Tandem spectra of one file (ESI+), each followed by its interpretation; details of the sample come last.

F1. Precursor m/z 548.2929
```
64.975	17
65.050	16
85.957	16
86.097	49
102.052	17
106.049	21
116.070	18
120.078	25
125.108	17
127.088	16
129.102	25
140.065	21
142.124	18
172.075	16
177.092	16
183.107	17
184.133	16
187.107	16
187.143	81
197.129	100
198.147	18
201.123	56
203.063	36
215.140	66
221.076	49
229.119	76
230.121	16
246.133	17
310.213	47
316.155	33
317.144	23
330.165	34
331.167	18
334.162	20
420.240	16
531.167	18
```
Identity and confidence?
Best ion formula, uncertain: C23H42N5O10+. Estimated probability 0.58. tR 184 s.
Peak formulas, by exact mass: 334.162: C13H24N3O7+ | 310.213: C16H28N3O3+ | 246.133: C11H20NO5+ | 229.119: C10H17N2O4+ | 221.076: C7H13N2O6+ | 215.140: C10H19N2O3+ | 201.123: C9H17N2O3+ | 197.129: C10H17N2O2+ | 187.143: C9H19N2O2+ | 187.107: C8H15N2O3+ | 184.133: C10H18NO2+ | 177.092: C11H13O2+ | 172.075: C11H10NO+ | 142.124: C8H16NO+ | 129.102: C6H13N2O+ | 125.108: C7H13N2+ | 116.070: C5H10NO2+ | 86.097: C5H12N+
Ranked candidates for C23H41N5O10 [M+H]+: 0.15 CCC(C)C(N)C(=O)NC(CC(=O)O)C(=O)NC(CC(C)C)C(=O)NC(C(=O)NC(CO)C(=O)O)C(C)O | 0.85 other

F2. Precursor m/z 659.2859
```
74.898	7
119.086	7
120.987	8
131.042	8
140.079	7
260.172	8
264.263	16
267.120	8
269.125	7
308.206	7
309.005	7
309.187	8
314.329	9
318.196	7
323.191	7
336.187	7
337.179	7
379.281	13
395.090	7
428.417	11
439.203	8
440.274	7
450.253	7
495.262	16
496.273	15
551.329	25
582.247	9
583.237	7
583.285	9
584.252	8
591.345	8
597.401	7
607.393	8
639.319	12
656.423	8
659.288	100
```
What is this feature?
Neutral losses: C2H5NO2 to 584.252. Small ions: 119.086 C9H11+. tR 520 s.

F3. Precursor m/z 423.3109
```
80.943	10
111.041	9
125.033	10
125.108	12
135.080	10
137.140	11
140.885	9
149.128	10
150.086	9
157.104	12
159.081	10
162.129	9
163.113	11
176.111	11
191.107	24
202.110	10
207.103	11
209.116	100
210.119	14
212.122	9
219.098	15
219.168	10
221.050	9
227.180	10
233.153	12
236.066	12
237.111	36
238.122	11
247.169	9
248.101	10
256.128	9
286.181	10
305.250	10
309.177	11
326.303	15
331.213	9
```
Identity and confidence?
Best ion formula, uncertain: C25H43O5+. Estimated probability 0.81. tR 540 s.
Peak formulas, by exact mass: 305.250: C20H33O2+ | 247.169: C16H23O2+ | 237.111: C13H17O4+ | 233.153: C15H21O2+ | 227.180: C17H23+ | 209.116: C12H17O3+ | 207.103: C12H15O3+ | 191.107: C12H15O2+ | 163.113: C11H15O+ | 159.081: C11H11O+ | 135.080: C9H11O+

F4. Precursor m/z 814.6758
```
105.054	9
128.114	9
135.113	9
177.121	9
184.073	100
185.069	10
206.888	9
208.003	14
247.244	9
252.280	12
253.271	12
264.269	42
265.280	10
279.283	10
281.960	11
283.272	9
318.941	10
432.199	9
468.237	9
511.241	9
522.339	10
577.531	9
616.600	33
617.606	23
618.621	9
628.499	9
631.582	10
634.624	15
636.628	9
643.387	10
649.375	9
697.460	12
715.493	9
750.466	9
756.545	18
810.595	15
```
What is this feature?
Best ion formula, uncertain: C47H93NO7P+. Another ion of the same compound would help confirm this. Estimated probability 0.59. tR 555 s.
Peak formulas, by exact mass: 636.628: C41H82NO3+ | 634.624: C45H80N+ | 618.621: C41H80NO2+ | 617.606: C45H77+ | 577.531: C34H74O4P+ | 264.269: C18H34N+ | 247.244: C18H31+ | 184.073: C5H15NO4P+ | 105.054: C4H9O3+

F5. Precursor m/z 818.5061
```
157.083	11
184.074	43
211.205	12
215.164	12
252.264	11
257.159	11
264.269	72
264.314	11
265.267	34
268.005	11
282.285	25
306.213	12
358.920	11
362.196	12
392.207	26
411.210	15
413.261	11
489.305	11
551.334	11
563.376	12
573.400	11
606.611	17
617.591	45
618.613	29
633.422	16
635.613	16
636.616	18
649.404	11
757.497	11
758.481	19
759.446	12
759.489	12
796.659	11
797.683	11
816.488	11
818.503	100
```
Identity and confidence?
Neutral losses: C2H4O2 to 758.481. tR 573 s.

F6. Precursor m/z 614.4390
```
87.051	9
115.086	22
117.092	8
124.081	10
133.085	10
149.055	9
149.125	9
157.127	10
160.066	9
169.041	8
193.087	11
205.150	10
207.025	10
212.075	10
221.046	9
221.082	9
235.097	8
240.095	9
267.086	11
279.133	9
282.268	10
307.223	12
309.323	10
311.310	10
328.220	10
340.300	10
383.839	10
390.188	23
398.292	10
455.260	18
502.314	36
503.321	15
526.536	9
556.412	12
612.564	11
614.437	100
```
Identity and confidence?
Small ions: 117.092 C6H13O2+, 115.086 C5H11N2O+. tR 631 s.

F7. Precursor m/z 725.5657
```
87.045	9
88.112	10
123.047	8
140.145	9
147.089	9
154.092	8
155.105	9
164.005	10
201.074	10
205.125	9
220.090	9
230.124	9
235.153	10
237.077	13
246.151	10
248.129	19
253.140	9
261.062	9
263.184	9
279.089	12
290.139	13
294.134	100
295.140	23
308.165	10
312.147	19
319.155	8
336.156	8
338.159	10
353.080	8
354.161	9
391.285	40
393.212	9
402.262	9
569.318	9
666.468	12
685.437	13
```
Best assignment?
Small ions: 88.112 C5H14N+, 87.045 C4H7O2+. tR 665 s.

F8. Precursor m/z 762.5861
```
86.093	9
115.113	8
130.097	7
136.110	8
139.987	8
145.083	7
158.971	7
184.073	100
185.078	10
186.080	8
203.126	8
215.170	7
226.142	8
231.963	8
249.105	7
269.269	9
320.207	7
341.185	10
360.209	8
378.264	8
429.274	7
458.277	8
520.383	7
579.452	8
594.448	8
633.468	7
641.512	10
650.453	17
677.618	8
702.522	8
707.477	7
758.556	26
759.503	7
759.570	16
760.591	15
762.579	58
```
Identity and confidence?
Tentatively the lipid PC 34:1 (C42H82NO8P, [M+H]+). The selected precursor is its M+2 isotope peak. Estimated probability 0.57. tR 687 s.

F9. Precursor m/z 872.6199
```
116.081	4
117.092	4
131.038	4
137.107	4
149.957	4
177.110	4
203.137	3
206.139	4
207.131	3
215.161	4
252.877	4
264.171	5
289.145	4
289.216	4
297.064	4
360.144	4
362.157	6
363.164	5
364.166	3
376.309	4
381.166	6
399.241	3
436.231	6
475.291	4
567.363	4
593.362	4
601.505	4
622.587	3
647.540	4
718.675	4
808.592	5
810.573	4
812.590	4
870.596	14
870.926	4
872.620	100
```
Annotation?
Small ions: 117.092 C6H13O2+, 116.081 C4H10N3O+. tR 726 s.

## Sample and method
Source given for the study: Homo sapiens
Mass spectrometer: maXis
Study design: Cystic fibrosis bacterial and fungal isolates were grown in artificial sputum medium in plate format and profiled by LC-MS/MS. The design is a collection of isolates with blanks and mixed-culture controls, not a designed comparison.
Preparation in this study: Isolates cultured in artificial sputum medium in multiwell plates, extracted and analysed by LC-MS/MS on a maXis qTOF.
Material: culture
Medium: artificial sputum medium
Project: CF Strains ASM Media
Tags: Cystic Fibrosis, isolates, pathogen
Repository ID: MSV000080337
